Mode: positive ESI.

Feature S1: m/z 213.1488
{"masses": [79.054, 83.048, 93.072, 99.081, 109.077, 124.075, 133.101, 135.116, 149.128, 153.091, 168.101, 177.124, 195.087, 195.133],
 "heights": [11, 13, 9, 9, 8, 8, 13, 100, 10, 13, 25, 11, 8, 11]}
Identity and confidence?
C12H21O3+; most likely C12H20O3 as [M+H]+. No structure assigned. Estimated probability 0.78. RT 2.5 min.
Assigned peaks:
- 79.054 C6H7+ (C6H14O3 lost)
- 83.048 C5H7O+ (C7H14O2 lost)
- 99.081 C6H11O+ (C6H10O2 lost)
- 133.101 C10H13+ (C2H8O3 lost)
- 135.116 C10H15+ (C2H6O3 lost)
- 153.091 C9H13O2+ (C3H8O lost)

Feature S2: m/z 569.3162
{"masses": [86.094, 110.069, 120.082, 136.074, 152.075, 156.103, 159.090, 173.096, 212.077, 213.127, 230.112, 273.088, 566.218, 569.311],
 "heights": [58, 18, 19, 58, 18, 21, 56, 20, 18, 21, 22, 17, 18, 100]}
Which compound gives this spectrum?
No annotation. RT 2.6 min.

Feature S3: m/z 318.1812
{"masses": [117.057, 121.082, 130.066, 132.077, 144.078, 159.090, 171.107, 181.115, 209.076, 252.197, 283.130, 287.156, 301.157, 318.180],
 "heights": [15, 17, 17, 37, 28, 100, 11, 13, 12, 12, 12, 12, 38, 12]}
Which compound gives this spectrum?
C17H24N3O3+; most likely C17H23N3O3 as [M+H]+. No structure assigned. RT 2.6 min.

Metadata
Organism: Homo sapiens
MS platform: maXis
Extract: methanol-water (1:1)
Method: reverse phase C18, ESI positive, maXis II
Material: feces
Clinical group: liver cirrhosis
Project: twin study
Tags: fecal, NAFLD, twins
